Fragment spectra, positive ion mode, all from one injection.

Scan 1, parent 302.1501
75.046(5%) C3H7O2+;114.055(15%) C5H8NO2+;116.070(13%) C5H10NO2+;125.068(9%);130.063(23%);132.082(28%) C9H10N+;134.088(4%);142.064(5%) C10H8N+;144.081(11%) C10H10N+;159.093(100%) C10H11N2+;160.092(18%);168.012(4%);168.984(4%);170.058(18%) C6H8N3O3+;171.075(14%);172.076(7%) C11H10NO+;185.089(4%);188.070(4%) C11H10NO2+;204.936(6%);217.019(5%);228.070(4%);231.058(4%);257.125(6%);272.190(5%);283.179(5%);285.122(66%) C16H17N2O3+ (NH3 lost);286.130(19%);302.151(52%) C16H20N3O3+ precursor
-> Likely trp-pro, NC(Cc1c[nH]c2ccccc12)C(=O)N1CCCC1C(=O)O or a close isomer (C16H19N3O3, [M+H]+). Estimated probability 0.89. RT 2.3 min.
Chance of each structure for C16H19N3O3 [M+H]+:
trp-pro, NC(Cc1c[nH]c2ccccc12)C(=O)N1CCCC1C(=O)O, p=89%
something else, p=11%

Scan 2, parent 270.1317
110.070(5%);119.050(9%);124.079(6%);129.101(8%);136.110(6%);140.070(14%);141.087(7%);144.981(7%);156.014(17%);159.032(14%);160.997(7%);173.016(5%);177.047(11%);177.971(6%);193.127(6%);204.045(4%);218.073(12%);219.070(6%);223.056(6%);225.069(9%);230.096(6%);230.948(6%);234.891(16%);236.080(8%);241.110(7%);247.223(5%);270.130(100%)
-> Ion formula probably C11H21NNaO5+. Another ion of the same compound would help confirm this. RT 2.4 min.

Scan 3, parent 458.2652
86.095(5%);108.044(5%) C6H6NO+;123.045(8%) C7H7O2+;147.050(5%);194.066(5%);206.120(18%) C12H16NO2+;222.110(23%) C7H16N3O5+;223.151(5%);227.039(6%);237.134(5%);293.188(7%);300.182(5%) C15H26NO5+;315.130(12%);361.658(5%);366.195(7%);379.020(6%);387.181(7%);389.095(5%);412.462(5%);416.489(5%);428.128(5%);439.181(7%);439.704(5%);441.241(9%) C25H33N2O5+ (NH3 lost);442.248(8%);456.210(13%);456.244(5%);458.265(100%) C25H36N3O5+ precursor
-> Ion formula probably C25H36N3O5+. This scan alone may not settle the call. Estimated probability 0.83. RT 2.4 min.

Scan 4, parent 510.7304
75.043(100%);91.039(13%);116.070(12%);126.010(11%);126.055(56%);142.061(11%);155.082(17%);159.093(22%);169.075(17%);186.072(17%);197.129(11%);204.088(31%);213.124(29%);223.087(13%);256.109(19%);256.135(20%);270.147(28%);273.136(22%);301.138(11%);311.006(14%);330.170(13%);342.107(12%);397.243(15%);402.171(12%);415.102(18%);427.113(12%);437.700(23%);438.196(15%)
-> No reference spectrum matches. No formula scored well. By mass alone: 116.070 C5H10NO2+, 75.043 C3H7O2+. RT 2.4 min.

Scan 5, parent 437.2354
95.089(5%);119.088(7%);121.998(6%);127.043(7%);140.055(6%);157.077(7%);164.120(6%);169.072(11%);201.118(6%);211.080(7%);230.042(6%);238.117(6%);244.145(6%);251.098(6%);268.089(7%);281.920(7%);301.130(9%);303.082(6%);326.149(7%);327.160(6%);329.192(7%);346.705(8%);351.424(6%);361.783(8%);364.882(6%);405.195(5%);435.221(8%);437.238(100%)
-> The ion is C18H38NaO10+. Another ion of the same compound would help confirm this. RT 2.4 min.

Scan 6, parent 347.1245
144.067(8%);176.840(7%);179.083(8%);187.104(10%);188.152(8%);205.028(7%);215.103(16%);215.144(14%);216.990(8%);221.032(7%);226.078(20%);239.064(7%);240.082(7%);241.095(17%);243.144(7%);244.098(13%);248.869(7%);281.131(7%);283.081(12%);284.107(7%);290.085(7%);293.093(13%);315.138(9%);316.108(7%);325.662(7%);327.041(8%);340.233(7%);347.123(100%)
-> Ion formula probably C20H20NaO4+. Another ion of the same compound would help confirm this. RT 2.5 min.

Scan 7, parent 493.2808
112.123(3%);119.049(3%) C8H7O+;129.107(4%);143.000(3%);155.118(6%) C8H15N2O+;169.134(3%) C9H17N2O+;178.062(3%) C8H8N3O2+;196.184(3%);204.085(3%);212.176(3%) C11H22N3O+;219.117(3%) C17H15+;225.093(3%) C15H13O2+;230.171(3%);240.175(3%) C17H22N+;247.079(8%) C17H11O2+;251.064(7%);253.085(4%) C16H13O3+;265.092(10%) C11H13N4O4+;318.065(3%);322.145(4%) C20H20NO3+;420.992(3%);459.698(4%);464.261(10%) C27H34N3O4+ (CH3N lost);466.267(6%) C27H36N3O4+ (HCN lost);476.257(11%) C28H34N3O4+ (NH3 lost);478.276(4%);490.288(5%);493.279(100%) C28H37N4O4+ precursor
-> Tentatively O=C1C2c3cc(ccc3OC2c2ccc(O)cc2)C2CC(O)=NCCCN1CCCCNCCCN2 or a related isomer (C28H36N4O4, [M+H]+). This scan alone may not settle the call. Estimated probability 0.51. RT 2.5 min.
Chance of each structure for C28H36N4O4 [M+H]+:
O=C1C2c3cc(ccc3OC2c2ccc(O)cc2)C2CC(O)=NCCCN1CCCCNCCCN2, p=38%
O=C1CC2NCCCNCCCCN(CCCN1)C(=O)C1c3c(cccc32)OC1c1ccc(O)cc1, p=11%
O=C1CC2NCCCNCCCCN(CCCN1)C(=O)C=Cc1ccc(O)c(c1)Oc1ccc2cc1, p=5%
something else, p=46%

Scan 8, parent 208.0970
84.961(6%);93.075(10%);97.988(5%) C3NO3+;120.081(100%) C8H10N+ phenylalanine immonium;121.085(19%);138.056(5%) C7H8NO2+ (C4H6O lost);150.070(15%);152.015(10%);162.093(22%) C10H12NO+ (CH2O2 lost);166.084(24%);167.089(7%);177.006(6%);179.048(8%);184.006(5%);189.060(7%);189.092(8%);196.005(9%);202.937(10%)
-> Likely N-acetylphenylalanine, CC(=O)NC(Cc1ccccc1)C(=O)O (C11H13NO3, [M+H]+). This scan alone may not settle the call. Estimated probability 0.75. RT 2.5 min.
Chance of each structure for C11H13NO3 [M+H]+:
N-acetylphenylalanine, CC(=O)NC(Cc1ccccc1)C(=O)O, p=75%
4-benzyl-2-(hydroxymethyl)-1,3-oxazolidin-5-one, O=C1OC(CO)NC1Cc1ccccc1, p=4%
something else, p=21%

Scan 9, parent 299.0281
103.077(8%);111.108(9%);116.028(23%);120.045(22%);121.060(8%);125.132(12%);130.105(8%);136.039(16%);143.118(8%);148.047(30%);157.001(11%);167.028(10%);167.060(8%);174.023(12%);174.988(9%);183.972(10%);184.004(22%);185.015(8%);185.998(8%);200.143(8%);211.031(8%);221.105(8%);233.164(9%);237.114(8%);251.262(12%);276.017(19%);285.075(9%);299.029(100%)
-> Ion formula probably C10H11N4O3S2+. This scan alone may not settle the call. RT 2.5 min.

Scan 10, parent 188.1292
78.040(4%);91.957(4%);93.032(4%) C6H5O+ (C3H13NO2 lost);101.962(5%);109.102(6%) C8H13+ (CH5NO3 lost);118.059(6%);118.087(100%) C5H12NO2+ (C4H6O lost);118.927(7%);118.969(4%);119.088(13%);131.050(7%);135.951(9%);142.125(26%);142.965(5%);143.129(7%);148.080(10%);165.978(5%);167.054(4%);170.123(17%);171.114(4%);181.964(10%);188.127(15%) C9H18NO3+ precursor
-> Likely formula C9H17NO3 ([M+H]+, ion C9H18NO3+). This scan alone may not settle the call. Estimated probability 0.83. RT 2.5 min.

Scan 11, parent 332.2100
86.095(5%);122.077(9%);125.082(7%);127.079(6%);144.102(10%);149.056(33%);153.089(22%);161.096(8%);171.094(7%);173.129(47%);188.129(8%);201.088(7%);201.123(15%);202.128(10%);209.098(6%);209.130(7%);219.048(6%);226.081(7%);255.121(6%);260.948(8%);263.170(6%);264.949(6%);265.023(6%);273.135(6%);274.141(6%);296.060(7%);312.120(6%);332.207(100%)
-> Ion formula probably C16H30NO6+. This scan alone may not settle the call. RT 2.5 min.

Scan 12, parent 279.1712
86.096(20%) C5H12N+;104.053(3%);104.068(2%);118.065(3%);119.959(3%);120.081(100%) C8H10N+;121.084(9%);130.055(4%);133.032(5%);139.085(2%);146.071(2%);150.057(5%);166.085(2%);168.064(2%);173.132(3%);177.015(2%);189.097(3%);199.079(2%);200.920(2%);232.093(4%);233.166(3%);235.135(2%);237.995(2%);243.068(3%);245.230(3%);261.963(3%);267.078(3%);279.170(36%) C15H23N2O3+ precursor
-> Likely formula C15H22N2O3 ([M+H]+, ion C15H23N2O3+). Class: Carboxylic acids and derivatives. This scan alone may not settle the call. Estimated probability 0.91. RT 2.5 min.

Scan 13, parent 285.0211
81.050(1%);84.079(1%);92.050(11%) C6H6N+ from *c1ccc(N)cc1;93.055(1%);97.064(1%);107.048(1%);108.044(15%);109.053(2%);120.053(1%);130.016(5%) C4H5ClN3+ from *Nc1ccc(Cl)nn1;144.102(1%);156.012(100%) C6H6NO2S+ from *S(=O)(=O)c1ccc(N)cc1;156.141(2%);157.014(6%);158.009(4%);181.163(1%);191.070(1%);196.989(1%);205.070(2%);231.138(1%);252.998(1%);255.131(1%);258.915(1%);263.898(1%);269.082(1%);283.216(1%);285.021(40%) C10H10ClN4O2S+ precursor
-> Likely Sulfachloropyridazine, Nc1ccc(S(=O)(=O)Nc2ccc(Cl)nn2)cc1 (C10H9ClN4O2S, [M+H]+). Estimated probability 0.90. RT 2.5 min.
Chance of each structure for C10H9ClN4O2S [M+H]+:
Sulfachloropyridazine, Nc1ccc(S(=O)(=O)Nc2ccc(Cl)nn2)cc1, p=90%
Sulfaclozine, Nc1ccc(S(=O)(=O)Nc2cncc(Cl)n2)cc1, p=4%
something else, p=6%

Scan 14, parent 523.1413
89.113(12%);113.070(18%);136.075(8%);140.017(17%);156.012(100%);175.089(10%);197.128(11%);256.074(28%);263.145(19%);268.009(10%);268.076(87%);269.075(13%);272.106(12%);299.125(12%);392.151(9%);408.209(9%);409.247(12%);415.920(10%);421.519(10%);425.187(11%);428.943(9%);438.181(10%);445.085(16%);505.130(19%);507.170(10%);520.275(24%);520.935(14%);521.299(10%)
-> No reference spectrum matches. Ranked ion formulas (unconfirmed): C23H27N2O10S+ (71% of fragment height). Neutral losses: H2O to 505.130. RT 2.6 min.

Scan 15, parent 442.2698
107.047(1%);129.138(1%);149.058(1%);204.094(1%);205.135(4%) C12H17N2O+;206.118(29%) C12H16NO2+;207.123(6%);208.124(1%);215.136(1%);220.134(2%) C13H18NO2+;223.144(2%) C12H19N2O2+;224.147(1%);228.179(1%);276.206(6%);277.195(3%);294.218(3%) C16H28N3O2+;295.223(1%);333.190(1%);348.074(1%);371.069(1%);371.195(1%);381.181(1%);388.664(1%);425.247(5%) C25H33N2O4+ (NH3 lost);426.253(1%);433.650(1%);440.255(2%);442.271(100%) C25H36N3O4+ precursor
-> Likely formula C25H35N3O4 ([M+H]+, ion C25H36N3O4+). Estimated probability 0.86. RT 2.6 min.
Chance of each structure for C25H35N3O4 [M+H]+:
NCCCCN(CCCNC(=O)CCc1ccc(O)cc1)C(=O)CCc1ccc(O)cc1 (in silico), p=11%
O=C(CCc1ccc(O)cc1)NCCCCNCCCNC(=O)CCc1ccc(O)cc1 (in silico), p=5%
something else, p=84%

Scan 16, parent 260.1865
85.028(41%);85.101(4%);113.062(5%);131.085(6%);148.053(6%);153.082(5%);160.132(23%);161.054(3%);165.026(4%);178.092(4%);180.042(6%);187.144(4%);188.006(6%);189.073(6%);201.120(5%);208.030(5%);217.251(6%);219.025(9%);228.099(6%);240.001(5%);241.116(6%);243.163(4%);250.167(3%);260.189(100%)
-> The ion is C13H26NO4+. This scan alone may not settle the call. RT 2.6 min.

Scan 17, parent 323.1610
81.056(5%);88.029(4%);110.047(6%);110.073(7%);122.061(5%) C7H8NO+;124.076(24%) C7H10NO+;129.102(5%) C6H13N2O+;136.076(28%) C8H10NO+;146.069(5%);154.087(5%) C8H12NO2+;164.071(72%) C9H10NO2+;165.073(4%);168.069(5%);174.093(5%) C11H12NO+;182.081(100%) C9H12NO3+;197.079(4%);199.974(5%);211.135(5%) C12H19O3+;220.873(5%);235.131(4%) C9H19N2O5+ (C7H4 lost);236.129(5%) C13H18NO3+ (C3H5NO2 lost);243.896(5%);258.069(4%);260.967(6%);302.058(8%);303.132(6%);308.145(5%);323.160(14%) C16H23N2O5+ precursor
-> Ion formula probably C16H23N2O5+. This scan alone may not settle the call. Estimated probability 0.76. RT 2.6 min.

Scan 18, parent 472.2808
111.044(8%) C6H7O2+;136.076(7%) C8H10NO+;137.061(15%) C8H9O2+;173.100(10%);206.117(36%) C12H16NO2+;207.121(13%);212.107(7%) C14H14NO+;216.054(9%);222.989(7%);224.150(7%) C9H22NO5+;236.126(15%) C8H18N3O5+;237.135(12%);276.203(12%);277.191(7%) C16H25N2O2+;278.055(10%);279.016(8%);280.017(7%);296.074(37%);306.199(8%) C20H24N3+;324.236(12%) C22H30NO+;393.125(8%);397.086(12%);401.147(9%);428.988(7%);455.168(9%);457.248(10%);470.262(14%);472.283(100%) C26H38N3O5+ precursor
-> Likely formula C26H37N3O5 ([M+H]+, ion C26H38N3O5+). This scan alone may not settle the call. Estimated probability 0.88. RT 2.6 min.

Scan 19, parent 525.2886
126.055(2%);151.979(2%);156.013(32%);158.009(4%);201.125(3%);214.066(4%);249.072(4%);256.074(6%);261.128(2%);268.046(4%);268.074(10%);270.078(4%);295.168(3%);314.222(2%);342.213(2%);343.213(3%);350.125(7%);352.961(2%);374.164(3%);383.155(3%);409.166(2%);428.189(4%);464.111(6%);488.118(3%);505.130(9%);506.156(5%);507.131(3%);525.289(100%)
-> Ion formula probably C22H46NaO12+. Another ion of the same compound would help confirm this. RT 2.7 min.

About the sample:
Organism or sample type: Homo sapiens
Mass spectrometer: impact
Material: feces
Extract: ethanol-water (9:1)
Time: day 2
Clinical group: healthy
Method: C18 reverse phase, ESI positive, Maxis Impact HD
Study: Malawi Legume Study
Keywords: Stool, metabolomics
Accession: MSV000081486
